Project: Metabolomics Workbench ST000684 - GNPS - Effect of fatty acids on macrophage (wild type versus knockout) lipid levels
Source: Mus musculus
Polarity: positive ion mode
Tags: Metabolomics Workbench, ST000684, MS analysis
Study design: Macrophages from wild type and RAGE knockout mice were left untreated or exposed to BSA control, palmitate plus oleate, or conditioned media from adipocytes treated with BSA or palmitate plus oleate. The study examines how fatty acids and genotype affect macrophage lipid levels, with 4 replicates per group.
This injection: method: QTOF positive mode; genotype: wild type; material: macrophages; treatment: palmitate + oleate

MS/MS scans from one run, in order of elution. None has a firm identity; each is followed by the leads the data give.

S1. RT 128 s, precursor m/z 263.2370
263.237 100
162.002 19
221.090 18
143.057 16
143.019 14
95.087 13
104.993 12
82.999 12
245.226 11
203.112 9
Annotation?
Tentative composition C18H31O+.

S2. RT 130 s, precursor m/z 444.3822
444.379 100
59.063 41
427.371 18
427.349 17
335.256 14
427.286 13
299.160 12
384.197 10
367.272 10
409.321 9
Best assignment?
Unknown.

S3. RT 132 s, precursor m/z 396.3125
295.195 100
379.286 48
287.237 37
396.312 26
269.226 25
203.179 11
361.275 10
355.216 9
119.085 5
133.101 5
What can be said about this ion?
Ion formula C23H42NO4+; adduct and structure open.
Annotated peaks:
396.312: C23H42NO4+ (precursor)
379.286: C23H39O4+ (NH3 lost)
361.275: C23H37O3+ (H2O + NH3 lost)
287.237: C20H31O+
269.226: C20H29+
203.179: C15H23+
133.101: C10H13+
119.085: C9H11+

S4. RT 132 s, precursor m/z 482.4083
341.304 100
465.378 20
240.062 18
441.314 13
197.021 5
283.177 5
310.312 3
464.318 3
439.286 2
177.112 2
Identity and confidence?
Tentative composition C25H56NO7+. This scan alone may not settle the call.

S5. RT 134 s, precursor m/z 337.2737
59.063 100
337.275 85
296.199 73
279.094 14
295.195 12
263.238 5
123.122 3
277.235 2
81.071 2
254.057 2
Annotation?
Tentative composition C21H37O3+.

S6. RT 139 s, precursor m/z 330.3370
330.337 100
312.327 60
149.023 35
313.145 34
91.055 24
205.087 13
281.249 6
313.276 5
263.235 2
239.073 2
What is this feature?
Tentative composition C20H44NO2+.

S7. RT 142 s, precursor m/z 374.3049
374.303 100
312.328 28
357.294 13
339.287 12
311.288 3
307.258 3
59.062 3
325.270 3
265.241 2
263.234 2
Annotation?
Unassigned.

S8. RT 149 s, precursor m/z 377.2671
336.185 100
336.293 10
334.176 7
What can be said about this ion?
Tentative composition C21H38NaO4+. Another ion of the same compound would help confirm this.

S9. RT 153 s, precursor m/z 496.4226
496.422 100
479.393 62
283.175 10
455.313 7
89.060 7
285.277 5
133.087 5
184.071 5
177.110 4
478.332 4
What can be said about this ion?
Tentatively 3,6,9,12,15,18-Hexaoxadotriacontan-1-ol, CCCCCCCCCCCCCCOCCOCCOCCOCCOCCOCCO or a related isomer (C26H54O7, [M+NH4]+). Class: Organooxygen compounds. This scan alone may not settle the call.
Possible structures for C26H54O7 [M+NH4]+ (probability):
3,6,9,12,15,18-Hexaoxadotriacontan-1-ol, CCCCCCCCCCCCCCOCCOCCOCCOCCOCCOCCO, p=0.53
other, p=0.47
Annotated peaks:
496.422: C26H58NO7+ (precursor)
479.393: C26H55O7+ (NH3 lost)
283.175: C12H27O7+

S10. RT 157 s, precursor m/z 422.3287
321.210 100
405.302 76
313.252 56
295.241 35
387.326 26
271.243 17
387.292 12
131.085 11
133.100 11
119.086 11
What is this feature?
Precursor loses NH3 to 405.302, H2O + NH3 to 387.292. By mass alone: 119.086 C9H11+.

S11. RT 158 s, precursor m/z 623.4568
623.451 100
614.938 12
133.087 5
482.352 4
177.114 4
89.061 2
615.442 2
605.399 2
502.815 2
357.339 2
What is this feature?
By mass alone: 133.087 C6H13O3+.

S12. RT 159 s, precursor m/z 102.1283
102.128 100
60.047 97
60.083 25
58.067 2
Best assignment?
Tentative composition C6H16N+.

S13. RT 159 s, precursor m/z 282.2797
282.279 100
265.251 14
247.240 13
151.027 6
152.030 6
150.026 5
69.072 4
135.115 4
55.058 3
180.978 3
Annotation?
Tentative composition C18H36NO+.

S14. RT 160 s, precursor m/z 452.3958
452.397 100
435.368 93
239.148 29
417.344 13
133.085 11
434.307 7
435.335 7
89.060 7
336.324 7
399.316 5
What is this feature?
Tentatively CCCCCCCCCCCCCCOCCOCCOCCOCCOCCO or a related isomer (C24H50O6, [M+NH4]+).
Possible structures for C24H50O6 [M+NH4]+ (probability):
CCCCCCCCCCCCCCOCCOCCOCCOCCOCCO, p=0.60
other, p=0.40
Annotated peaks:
452.397: C24H54NO6+ (precursor)
435.368: C24H51O6+ (NH3 lost)
336.324: C22H42NO+
239.148: C10H23O6+

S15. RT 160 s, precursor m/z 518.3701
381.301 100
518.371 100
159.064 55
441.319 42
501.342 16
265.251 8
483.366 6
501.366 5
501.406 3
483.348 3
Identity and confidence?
Tentatively 2,3-diacetyloxypropyl 12-acetyloxyoctadecanoate, CCCCCCC(CCCCCCCCCCC(=O)OCC(COC(C)=O)OC(C)=O)OC(C)=O or a related isomer (C27H48O8, [M+NH4]+).
Possible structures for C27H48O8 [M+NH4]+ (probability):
2,3-diacetyloxypropyl 12-acetyloxyoctadecanoate, CCCCCCC(CCCCCCCCCCC(=O)OCC(COC(C)=O)OC(C)=O)OC(C)=O, p=0.39
1,3-diacetyloxypropan-2-yl 12-acetyloxyoctadecanoate, CCCCCCC(CCCCCCCCCCC(=O)OC(COC(C)=O)COC(C)=O)OC(C)=O, p=0.07
2,3-diacetyloxypropyl 10-acetyloxyoctadecanoate, CCCCCCCCC(CCCCCCCCC(=O)OCC(COC(C)=O)OC(C)=O)OC(C)=O, p=0.04
other, p=0.50
Annotated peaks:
518.371: C27H52NO8+ (precursor)
501.342: C27H49O8+ (NH3 lost)
441.319: C25H45O6+ (C2H7NO2 lost)
381.301: C23H41O4+
265.251: C18H33O+
159.064: C7H11O4+

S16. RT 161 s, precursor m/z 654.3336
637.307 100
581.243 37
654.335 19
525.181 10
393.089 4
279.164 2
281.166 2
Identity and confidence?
[M+NH4]+ of C33H50O8P2; best candidate, uncertain: CC(C)(C)c1ccc(OP2(=O)OCC3(CO2)COP(=O)(Oc2ccc(C(C)(C)C)cc2C(C)(C)C)OC3)c(C(C)(C)C)c1.
Possible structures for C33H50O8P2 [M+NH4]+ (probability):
CC(C)(C)c1ccc(OP2(=O)OCC3(CO2)COP(=O)(Oc2ccc(C(C)(C)C)cc2C(C)(C)C)OC3)c(C(C)(C)C)c1, p=0.63
other, p=0.37
Annotated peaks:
654.335: C33H54NO8P2+ (precursor)
637.307: C33H51O8P2+ (NH3 lost)
581.243: C29H43O8P2+ (C4H11N lost)
525.181: C25H35O8P2+

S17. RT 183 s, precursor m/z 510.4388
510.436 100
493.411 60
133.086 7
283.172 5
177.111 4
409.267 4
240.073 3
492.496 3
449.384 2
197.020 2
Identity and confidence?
Precursor loses NH3 to 493.411. By mass alone: 133.086 C6H13O3+.

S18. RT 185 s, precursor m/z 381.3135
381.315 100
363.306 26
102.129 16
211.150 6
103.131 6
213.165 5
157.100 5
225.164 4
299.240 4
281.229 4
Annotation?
Unassigned.

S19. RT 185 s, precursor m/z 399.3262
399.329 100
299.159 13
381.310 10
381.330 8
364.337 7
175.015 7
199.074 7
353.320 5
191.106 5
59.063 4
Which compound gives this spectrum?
Precursor loses CH2O2 to 353.320.

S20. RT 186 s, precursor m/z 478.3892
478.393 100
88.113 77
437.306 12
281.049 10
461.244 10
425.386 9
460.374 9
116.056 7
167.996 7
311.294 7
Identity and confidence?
Tentative formulas, best first: C29H52NO4+ 0.21. By mass alone: 88.113 C5H14N+.

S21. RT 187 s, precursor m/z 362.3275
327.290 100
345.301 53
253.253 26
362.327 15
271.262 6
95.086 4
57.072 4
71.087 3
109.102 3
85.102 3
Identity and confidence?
Probably MG 17:0, C20H40O4, as [M+NH4]+.
Annotated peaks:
362.327: C20H44NO4+ (precursor)
345.301: C20H41O4+ (NH3 lost)
327.290: C20H39O3+ (H2O + NH3 lost)
271.262: C17H35O2+ (C3H9NO2 lost)
253.253: C17H33O+

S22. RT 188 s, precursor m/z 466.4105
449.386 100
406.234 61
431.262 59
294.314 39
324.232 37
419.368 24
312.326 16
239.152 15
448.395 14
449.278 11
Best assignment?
Ion formula C25H56NO6+; adduct and structure open. This scan alone may not settle the call.

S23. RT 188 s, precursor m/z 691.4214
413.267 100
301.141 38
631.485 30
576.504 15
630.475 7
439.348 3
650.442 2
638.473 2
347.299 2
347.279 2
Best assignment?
Tentative composition C40H60NaO8+. This scan alone may not settle the call.
Annotated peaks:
301.141: C16H22NaO4+

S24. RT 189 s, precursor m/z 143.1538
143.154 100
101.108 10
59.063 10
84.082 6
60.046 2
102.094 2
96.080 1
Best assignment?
C8H19N2+; most likely C8H18N2 as [M+H]+. No structure assigned.

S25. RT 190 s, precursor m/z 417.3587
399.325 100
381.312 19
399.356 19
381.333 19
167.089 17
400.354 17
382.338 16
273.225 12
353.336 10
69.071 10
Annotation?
Tentative formulas, best first: C25H45N4O+ 0.38.

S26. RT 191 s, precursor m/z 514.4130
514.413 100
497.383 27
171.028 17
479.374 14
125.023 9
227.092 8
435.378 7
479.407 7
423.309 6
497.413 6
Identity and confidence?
Tentative composition C26H58NO8+. What was isolated is the M+2 isotope of that ion.

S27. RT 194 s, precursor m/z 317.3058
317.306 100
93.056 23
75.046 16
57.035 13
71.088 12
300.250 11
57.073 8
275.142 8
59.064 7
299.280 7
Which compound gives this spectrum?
Ion formula C19H41O3+; adduct and structure open.

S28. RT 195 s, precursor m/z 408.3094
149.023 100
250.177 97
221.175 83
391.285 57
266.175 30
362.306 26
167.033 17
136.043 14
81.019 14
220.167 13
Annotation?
Unknown.

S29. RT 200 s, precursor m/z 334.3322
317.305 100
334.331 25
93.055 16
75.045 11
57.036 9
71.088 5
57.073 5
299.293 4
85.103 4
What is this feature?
Tentatively the lipid MG O-16:0 (C19H40O3, [M+NH4]+).
Annotated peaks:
334.331: C19H44NO3+ (precursor)
317.305: C19H41O3+ (NH3 lost)
299.293: C19H39O2+ (H2O + NH3 lost)
93.055: C3H9O3+

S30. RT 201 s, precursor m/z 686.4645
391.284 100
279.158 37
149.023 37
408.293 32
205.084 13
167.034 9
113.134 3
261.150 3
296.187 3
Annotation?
Tentative composition C40H64NO8+. Another ion of the same compound would help confirm this.
Annotated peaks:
408.293: C20H42NO7+
391.284: C24H39O4+
279.158: C16H23O4+
167.034: C8H7O4+
149.023: C8H5O3+

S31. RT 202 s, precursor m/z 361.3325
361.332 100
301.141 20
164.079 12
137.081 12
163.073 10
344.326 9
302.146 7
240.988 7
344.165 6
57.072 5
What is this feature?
Tentative composition C21H45O4+. This spectrum alone may not be enough to confirm it.

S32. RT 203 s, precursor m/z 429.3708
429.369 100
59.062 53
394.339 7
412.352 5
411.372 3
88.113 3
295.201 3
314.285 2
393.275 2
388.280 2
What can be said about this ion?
Tentative composition C24H49N2O4+. Another ion of the same compound would help confirm this.

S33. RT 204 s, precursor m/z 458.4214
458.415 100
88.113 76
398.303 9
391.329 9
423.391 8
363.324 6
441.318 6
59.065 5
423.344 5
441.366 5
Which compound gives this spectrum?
Tentative formulas, best first: C27H56NO4+ 0.13. By mass alone: 88.113 C5H14N+.

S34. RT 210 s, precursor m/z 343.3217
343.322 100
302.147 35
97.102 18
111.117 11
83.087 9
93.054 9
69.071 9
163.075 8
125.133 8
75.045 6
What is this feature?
Ion formula C21H43O3+; adduct and structure open.
